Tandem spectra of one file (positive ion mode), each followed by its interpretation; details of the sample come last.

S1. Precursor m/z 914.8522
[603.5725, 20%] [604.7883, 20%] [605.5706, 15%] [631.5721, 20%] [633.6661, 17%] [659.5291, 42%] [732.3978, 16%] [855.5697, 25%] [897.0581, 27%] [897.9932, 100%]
Ion formula probably C59H112NO5+. Another ion of the same compound would help confirm this. tR 72.2 min.

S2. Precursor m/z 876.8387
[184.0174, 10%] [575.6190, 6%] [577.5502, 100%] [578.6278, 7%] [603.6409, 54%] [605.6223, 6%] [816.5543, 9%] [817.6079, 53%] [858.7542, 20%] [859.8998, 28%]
Ion formula probably C56H110NO5+. tR 72.2 min.

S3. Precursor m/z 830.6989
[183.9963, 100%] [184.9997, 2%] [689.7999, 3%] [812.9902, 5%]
Ion formula probably C48H97NO7P+. This scan alone may not settle the call. tR 72.3 min.

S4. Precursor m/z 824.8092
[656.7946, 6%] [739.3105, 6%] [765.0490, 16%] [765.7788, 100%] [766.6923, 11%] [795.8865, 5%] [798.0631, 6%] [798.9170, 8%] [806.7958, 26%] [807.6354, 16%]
Ion formula probably C52H106NO5+. This scan alone may not settle the call. tR 72.3 min.

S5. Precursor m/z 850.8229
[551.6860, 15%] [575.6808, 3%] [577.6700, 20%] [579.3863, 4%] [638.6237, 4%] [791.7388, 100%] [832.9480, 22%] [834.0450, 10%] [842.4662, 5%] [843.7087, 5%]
Ion formula probably C54H108NO5+. tR 72.4 min.

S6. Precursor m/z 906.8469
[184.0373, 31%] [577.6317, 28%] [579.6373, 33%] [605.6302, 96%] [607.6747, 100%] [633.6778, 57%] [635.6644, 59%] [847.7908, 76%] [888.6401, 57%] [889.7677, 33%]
Ion formula probably C57H112NO6+. tR 72.4 min.

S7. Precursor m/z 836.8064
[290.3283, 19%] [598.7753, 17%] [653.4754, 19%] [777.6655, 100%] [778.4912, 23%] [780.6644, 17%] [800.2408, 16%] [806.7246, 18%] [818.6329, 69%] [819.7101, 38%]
Ion formula probably C53H106NO5+. This scan alone may not settle the call. tR 72.4 min.

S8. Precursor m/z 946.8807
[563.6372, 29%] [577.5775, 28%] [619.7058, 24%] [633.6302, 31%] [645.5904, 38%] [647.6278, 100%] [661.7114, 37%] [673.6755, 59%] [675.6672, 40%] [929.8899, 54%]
Ion formula probably C60H116NO6+. tR 72.5 min.

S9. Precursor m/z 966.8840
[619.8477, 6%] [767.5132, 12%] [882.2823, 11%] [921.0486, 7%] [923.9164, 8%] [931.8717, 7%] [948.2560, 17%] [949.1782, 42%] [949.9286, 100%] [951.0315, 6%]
Ion formula probably C63H116NO5+. This scan alone may not settle the call. tR 72.5 min.

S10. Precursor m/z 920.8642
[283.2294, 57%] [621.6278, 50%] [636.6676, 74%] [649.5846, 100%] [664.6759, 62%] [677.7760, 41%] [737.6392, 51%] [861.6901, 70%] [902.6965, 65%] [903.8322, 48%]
Ion formula probably C58H114NO6+. tR 72.5 min.

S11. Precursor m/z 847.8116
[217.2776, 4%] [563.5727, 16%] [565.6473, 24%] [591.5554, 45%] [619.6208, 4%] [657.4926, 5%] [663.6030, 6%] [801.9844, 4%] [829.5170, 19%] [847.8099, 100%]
Ion formula probably C55H107O5+. This scan alone may not settle the call. tR 72.6 min.

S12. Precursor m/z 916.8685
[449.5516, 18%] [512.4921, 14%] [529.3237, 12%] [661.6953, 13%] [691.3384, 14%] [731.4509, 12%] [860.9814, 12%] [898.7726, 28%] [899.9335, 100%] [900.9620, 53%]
Ion formula probably C59H114NO5+. This scan alone may not settle the call. tR 72.6 min.

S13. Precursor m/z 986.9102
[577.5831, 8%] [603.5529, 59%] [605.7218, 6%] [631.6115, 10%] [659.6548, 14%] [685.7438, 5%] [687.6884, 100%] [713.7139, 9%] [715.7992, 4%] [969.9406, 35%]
Ion formula probably C63H120NO6+. Estimated probability 0.78. tR 72.6 min.
Peak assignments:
- 603.5529 C36H75O6+
- 713.7139 C49H93O2+

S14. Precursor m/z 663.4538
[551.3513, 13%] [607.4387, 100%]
The ion is C42H64O4P+. This scan alone may not settle the call. Some main peaks are unassigned, so the spectrum may be mixed. tR 72.8 min.

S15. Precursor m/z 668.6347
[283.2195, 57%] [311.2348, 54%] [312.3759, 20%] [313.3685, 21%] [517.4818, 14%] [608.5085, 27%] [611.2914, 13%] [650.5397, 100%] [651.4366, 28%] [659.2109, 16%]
The ion is C45H82NO2+. This scan alone may not settle the call. tR 73.0 min.

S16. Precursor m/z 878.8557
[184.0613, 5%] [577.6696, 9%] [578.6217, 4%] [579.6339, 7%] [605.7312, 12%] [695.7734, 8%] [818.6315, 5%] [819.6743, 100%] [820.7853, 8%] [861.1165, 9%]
Ion formula probably C56H112NO5+. This scan alone may not settle the call. tR 73.0 min.

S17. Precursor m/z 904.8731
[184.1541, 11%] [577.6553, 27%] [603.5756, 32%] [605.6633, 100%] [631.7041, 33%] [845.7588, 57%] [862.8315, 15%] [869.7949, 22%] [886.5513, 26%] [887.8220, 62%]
Ion formula probably C58H114NO5+. Another ion of the same compound would help confirm this. tR 73.0 min.

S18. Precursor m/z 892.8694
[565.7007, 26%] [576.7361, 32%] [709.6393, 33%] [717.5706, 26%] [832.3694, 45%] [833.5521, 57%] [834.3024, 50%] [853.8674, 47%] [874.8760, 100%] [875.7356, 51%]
Ion formula probably C57H114NO5+. Some main peaks are unassigned, so the spectrum may be mixed. tR 73.1 min.

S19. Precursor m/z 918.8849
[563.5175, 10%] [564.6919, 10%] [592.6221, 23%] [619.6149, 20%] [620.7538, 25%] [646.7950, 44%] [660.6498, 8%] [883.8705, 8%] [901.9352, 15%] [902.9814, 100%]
Ion formula probably C59H116NO5+. This scan alone may not settle the call. tR 73.1 min.

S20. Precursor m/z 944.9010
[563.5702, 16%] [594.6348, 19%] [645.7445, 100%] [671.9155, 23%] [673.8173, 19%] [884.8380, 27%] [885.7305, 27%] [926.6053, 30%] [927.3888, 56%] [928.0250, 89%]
Ion formula probably C61H118NO5+. This scan alone may not settle the call. tR 73.1 min.

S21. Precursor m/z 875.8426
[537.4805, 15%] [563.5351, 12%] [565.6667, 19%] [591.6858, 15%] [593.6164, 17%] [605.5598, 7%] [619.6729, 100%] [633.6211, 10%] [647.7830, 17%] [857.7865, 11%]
Ion formula probably C57H111O5+. tR 73.2 min.

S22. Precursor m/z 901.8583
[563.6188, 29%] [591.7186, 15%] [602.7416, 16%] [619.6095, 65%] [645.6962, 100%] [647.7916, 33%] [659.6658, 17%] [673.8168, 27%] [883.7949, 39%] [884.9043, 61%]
The ion is C59H113O5+. This scan alone may not settle the call. tR 73.3 min.

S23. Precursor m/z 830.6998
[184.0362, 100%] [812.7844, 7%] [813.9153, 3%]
Ion formula probably C48H97NO7P+. Estimated probability 0.71. tR 73.3 min.
Peak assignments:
- 184.0362 C4H11NO5P+

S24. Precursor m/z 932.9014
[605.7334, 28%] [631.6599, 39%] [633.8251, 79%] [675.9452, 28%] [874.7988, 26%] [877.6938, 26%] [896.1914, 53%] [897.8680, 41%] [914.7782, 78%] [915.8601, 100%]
Ion formula probably C60H118NO5+. tR 73.5 min.

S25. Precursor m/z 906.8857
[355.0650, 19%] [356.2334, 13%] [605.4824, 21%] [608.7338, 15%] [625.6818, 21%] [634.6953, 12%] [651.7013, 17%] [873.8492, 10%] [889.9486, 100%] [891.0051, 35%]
Ion formula probably C58H116NO5+. This scan alone may not settle the call. tR 73.6 min.

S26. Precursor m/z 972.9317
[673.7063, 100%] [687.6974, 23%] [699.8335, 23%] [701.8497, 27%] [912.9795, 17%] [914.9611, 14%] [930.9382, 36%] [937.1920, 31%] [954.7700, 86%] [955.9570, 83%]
Ion formula probably C63H122NO5+. tR 73.6 min.

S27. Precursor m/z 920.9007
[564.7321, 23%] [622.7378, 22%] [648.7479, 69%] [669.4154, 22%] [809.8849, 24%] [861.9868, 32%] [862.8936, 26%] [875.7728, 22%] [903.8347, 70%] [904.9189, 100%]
Ion formula probably C59H118NO5+. tR 73.6 min.

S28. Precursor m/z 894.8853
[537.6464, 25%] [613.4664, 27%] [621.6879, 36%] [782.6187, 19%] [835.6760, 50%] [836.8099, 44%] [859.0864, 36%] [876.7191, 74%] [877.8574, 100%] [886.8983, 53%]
Ion formula probably C57H116NO5+. tR 73.7 min.

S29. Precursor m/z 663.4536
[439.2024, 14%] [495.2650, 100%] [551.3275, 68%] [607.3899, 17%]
Likely Tris(2,4-di-tert-butylphenyl)phosphate, CC(C)(C)c1ccc(OP(=O)(Oc2ccc(C(C)(C)C)cc2C(C)(C)C)Oc2ccc(C(C)(C)C)cc2C(C)(C)C)c(C(C)(C)C)c1 (C42H63O4P, [M+H]+). Class: Organic phosphoric acids and derivatives. Estimated probability 0.80. tR 73.8 min.
Structure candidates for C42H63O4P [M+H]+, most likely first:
- Tris(2,4-di-tert-butylphenyl)phosphate, CC(C)(C)c1ccc(OP(=O)(Oc2ccc(C(C)(C)C)cc2C(C)(C)C)Oc2ccc(C(C)(C)C)cc2C(C)(C)C)c(C(C)(C)C)c1, p=0.80
- tris(3,5-ditert-butylphenyl) phosphate, CC(C)(C)c1cc(OP(=O)(Oc2cc(C(C)(C)C)cc(C(C)(C)C)c2)Oc2cc(C(C)(C)C)cc(C(C)(C)C)c2)cc(C(C)(C)C)c1, p=0.04
- none of these, p=0.16
Peak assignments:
- 439.2024 C26H32O4P+
- 495.2650 C30H40O4P+ (loss of C12H24)
- 551.3275 C34H48O4P+ (loss of C8H16)
- 607.3899 C38H56O4P+ (loss of C4H8)

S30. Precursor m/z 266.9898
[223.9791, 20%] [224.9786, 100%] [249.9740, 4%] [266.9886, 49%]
Reads as inorganic or metal-containing ion. Estimated probability 0.80. tR 73.9 min.

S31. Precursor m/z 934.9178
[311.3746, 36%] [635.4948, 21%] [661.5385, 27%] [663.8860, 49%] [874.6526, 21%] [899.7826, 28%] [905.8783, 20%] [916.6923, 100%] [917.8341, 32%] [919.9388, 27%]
Ion formula probably C60H120NO5+. This scan alone may not settle the call. tR 74.0 min.

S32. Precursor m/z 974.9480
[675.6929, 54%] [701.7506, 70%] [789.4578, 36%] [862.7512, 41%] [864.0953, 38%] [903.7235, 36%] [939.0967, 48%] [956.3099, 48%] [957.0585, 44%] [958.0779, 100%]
Ion formula probably C63H124NO5+. This scan alone may not settle the call. tR 74.1 min.

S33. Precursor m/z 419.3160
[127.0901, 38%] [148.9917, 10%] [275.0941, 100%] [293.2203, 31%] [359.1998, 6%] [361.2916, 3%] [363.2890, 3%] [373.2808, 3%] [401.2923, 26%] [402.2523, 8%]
Ion formula probably C26H43O4+. This scan alone may not settle the call. Some main peaks are unassigned, so the spectrum may be mixed. tR 74.2 min.

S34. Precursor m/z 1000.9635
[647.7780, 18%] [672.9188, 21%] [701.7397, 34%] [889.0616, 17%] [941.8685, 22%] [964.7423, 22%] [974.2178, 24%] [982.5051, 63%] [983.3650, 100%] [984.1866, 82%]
Ion formula probably C65H126NO5+. This scan alone may not settle the call. tR 74.2 min.

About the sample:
Source: Homo sapiens
Instrument: LTQ Orbitrap Velos
Extract: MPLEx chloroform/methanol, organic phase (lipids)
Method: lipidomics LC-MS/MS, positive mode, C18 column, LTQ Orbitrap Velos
Time: 0 h
Material: cultured lung cells, lipid extract
Treatment: mock infection
Strain: Calu-3
Data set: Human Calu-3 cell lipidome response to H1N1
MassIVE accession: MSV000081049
